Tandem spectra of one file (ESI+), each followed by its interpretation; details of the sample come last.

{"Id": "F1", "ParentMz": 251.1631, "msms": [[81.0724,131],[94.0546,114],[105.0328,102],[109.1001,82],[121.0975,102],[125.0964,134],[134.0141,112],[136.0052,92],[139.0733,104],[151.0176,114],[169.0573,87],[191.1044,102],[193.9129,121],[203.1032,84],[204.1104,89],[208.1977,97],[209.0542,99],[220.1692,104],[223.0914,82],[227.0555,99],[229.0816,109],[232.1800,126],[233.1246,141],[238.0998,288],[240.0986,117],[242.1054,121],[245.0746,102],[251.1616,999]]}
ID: Unknown. Retention time: 205 s.

{"Id": "F2", "ParentMz": 419.2286, "msms": [[83.0351,90],[83.0852,505,"C6H11+"],[94.0726,96],[97.1007,342,"C7H13+"],[107.0861,158,"C8H11+"],[125.0969,334,"C8H13O+"],[139.0752,112,"C8H11O2+"],[140.0811,116],[157.0875,160,"C8H13O3+"],[171.1018,240,"C9H15O3+"],[175.1021,154],[189.1190,162],[213.1148,823],[214.1245,208],[217.1449,214,"C11H21O4+"],[227.1293,999,"C12H19O4+ (C8H16O5 lost)"],[231.1248,623,"C11H19O5+ (C9H16O4 lost)"],[245.1390,483,"C12H21O5+ (C8H14O4 lost)"],[261.1138,310],[262.1266,134],[303.1325,92],[373.2074,98],[383.2066,516,"C20H31O7+ (2 H2O lost)"],[387.2465,380],[401.2198,645,"C20H33O8+ (H2O lost)"],[402.2204,130],[403.1850,116],[417.2275,100]]}
ID: Ion formula probably C20H35O9+. Retention time: 206 s.

{"Id": "F3", "ParentMz": 405.2497, "msms": [[79.0549,61,"C6H7+"],[83.0513,92],[91.0545,60,"C7H7+"],[95.0828,67],[97.1006,498,"C7H13+"],[105.0369,145],[107.0850,109,"C8H11+"],[125.0969,233,"C8H13O+"],[143.1069,92,"C8H15O2+"],[149.0589,136],[171.1022,215,"C9H15O3+"],[177.0651,68],[188.1107,77],[189.1144,656],[190.1127,72],[209.1171,78,"C12H17O3+ (C8H20O5 lost)"],[217.1451,858,"C11H21O4+ (C9H16O4 lost)"],[218.1499,92],[220.1322,84],[227.1321,383],[228.1333,98],[245.1399,999,"C12H21O5+ (C8H16O3 lost)"],[246.1433,160],[305.0902,60],[369.2256,342,"C20H33O6+ (2 H2O lost)"],[387.2372,677,"C20H35O7+ (H2O lost)"],[388.2426,112],[403.2489,91]]}
ID: Ion formula probably C20H37O8+. Retention time: 207 s.

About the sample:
Species: Homo sapiens
Acquired on: maXis
This injection: extract: ethanol extraction; material: stool; recent antibiotic use: <1 month
Study: CMI - UVA Fecal Metabolomics 10.11.2018
